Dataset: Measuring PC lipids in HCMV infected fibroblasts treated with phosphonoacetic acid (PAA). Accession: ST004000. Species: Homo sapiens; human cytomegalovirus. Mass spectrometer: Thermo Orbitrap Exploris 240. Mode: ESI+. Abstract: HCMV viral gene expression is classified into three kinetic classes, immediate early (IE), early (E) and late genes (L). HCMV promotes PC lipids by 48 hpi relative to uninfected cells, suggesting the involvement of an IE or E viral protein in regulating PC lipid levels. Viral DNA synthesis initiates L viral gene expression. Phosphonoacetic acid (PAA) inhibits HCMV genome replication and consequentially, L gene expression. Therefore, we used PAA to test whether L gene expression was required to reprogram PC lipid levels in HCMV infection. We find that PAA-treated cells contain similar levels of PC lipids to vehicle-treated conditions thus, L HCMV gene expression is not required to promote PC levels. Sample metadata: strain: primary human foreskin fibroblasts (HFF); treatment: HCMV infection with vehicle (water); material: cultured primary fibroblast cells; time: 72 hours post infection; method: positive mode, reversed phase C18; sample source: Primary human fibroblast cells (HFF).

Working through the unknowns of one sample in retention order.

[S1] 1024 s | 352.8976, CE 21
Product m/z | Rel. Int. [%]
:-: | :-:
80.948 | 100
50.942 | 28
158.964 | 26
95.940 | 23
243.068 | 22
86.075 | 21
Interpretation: Reads as inorganic or metal-containing ion.

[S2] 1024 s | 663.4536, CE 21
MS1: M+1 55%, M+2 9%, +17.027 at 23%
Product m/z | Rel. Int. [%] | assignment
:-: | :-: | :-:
663.453 | 100 | C42H64O4P+ (precursor)
551.328 | 61 | C34H48O4P+
495.266 | 54 | C30H40O4P+
607.391 | 53 | C38H56O4P+ loss of C4H8
439.203 | 6 | C26H32O4P+
608.394 | 2 | 
496.269 | 2 | 
552.328 | 1 | 
Interpretation: [M+H]+ of C42H63O4P, probably Tris(2,4-di-tert-butylphenyl)phosphate, CC(C)(C)c1ccc(OP(=O)(Oc2ccc(C(C)(C)C)cc2C(C)(C)C)Oc2ccc(C(C)(C)C)cc2C(C)(C)C)c(C(C)(C)C)c1. Class: Organic phosphoric acids and derivatives.
Chance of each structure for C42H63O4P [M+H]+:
- Tris(2,4-di-tert-butylphenyl)phosphate, CC(C)(C)c1ccc(OP(=O)(Oc2ccc(C(C)(C)C)cc2C(C)(C)C)Oc2ccc(C(C)(C)C)cc2C(C)(C)C)c(C(C)(C)C)c1, p=81%
- none of these, p=19%

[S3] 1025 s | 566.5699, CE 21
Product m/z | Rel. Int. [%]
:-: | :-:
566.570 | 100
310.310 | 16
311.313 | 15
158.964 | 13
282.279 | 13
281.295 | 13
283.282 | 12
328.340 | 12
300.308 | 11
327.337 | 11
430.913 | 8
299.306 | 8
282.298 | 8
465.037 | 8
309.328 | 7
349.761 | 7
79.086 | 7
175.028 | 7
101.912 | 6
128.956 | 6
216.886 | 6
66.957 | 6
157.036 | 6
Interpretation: Ion formula C36H73N2O2+; adduct and structure open. What was isolated is the M+1 isotope of that ion. The spectrum may be mixed.

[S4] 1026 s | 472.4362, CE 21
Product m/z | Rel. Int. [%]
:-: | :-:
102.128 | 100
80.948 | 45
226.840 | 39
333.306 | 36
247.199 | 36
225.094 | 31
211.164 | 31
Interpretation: Tentative composition C28H58NO4+. This scan alone may not settle the call. Much of the strong signal is not assigned to this ion.

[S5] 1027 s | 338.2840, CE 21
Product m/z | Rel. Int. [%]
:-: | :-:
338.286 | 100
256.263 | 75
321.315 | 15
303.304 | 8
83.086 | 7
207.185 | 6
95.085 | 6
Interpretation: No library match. Formula: undetermined. The spectrum may be mixed.

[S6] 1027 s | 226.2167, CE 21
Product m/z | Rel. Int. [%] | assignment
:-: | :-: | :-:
226.217 | 100 | C14H28NO+ (precursor)
203.085 | 9 | 
126.128 | 8 | C8H16N+
100.112 | 5 | C6H14N+
86.097 | 5 | C5H12N+
154.159 | 5 | C10H20N+ loss of C4H8O
101.116 | 5 | 
184.170 | 4 | C11H22NO+ loss of C3H6
103.131 | 4 | 
166.159 | 3 | C11H20N+ loss of C3H8O
102.128 | 3 | C6H16N+
69.075 | 2 | 
109.854 | 2 | 
83.986 | 2 | 
70.020 | 2 | 
58.989 | 2 | 
132.169 | 2 | 
Interpretation: Tentative composition C14H28NO+. This scan alone may not settle the call.

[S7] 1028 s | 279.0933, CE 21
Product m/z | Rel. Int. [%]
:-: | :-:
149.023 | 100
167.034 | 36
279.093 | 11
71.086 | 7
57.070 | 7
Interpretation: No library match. Formula: undetermined. The spectrum may be mixed.

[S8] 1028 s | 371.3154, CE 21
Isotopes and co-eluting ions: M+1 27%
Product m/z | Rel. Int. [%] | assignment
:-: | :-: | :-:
129.055 | 100 | C6H9O3+
147.065 | 52 | C6H11O4+
111.044 | 44 | C6H7O2+
259.191 | 29 | C14H27O4+ (piece *OC(=O)CCCCC(=O)OCC(CC)CCCC)
371.315 | 26 | C22H43O4+ (precursor)
355.071 | 17 | 
91.058 | 13 | 
52.895 | 12 | 
71.085 | 12 | C5H11+
78.068 | 11 | 
192.173 | 10 | 
Interpretation: [M+H]+ of C22H42O4, probably Di(2-ethylhexyl) adipate, CCCCC(CC)COC(=O)CCCCC(=O)OCC(CC)CCCC. Class: Fatty Acyls.
Chance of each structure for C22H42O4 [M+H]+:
- Di(2-ethylhexyl) adipate, CCCCC(CC)COC(=O)CCCCC(=O)OCC(CC)CCCC, p=88%
- Dioctyl adipate, CCCCCCCCOC(=O)CCCCC(=O)OCCCCCCCC, p=3%
- none of these, p=9%
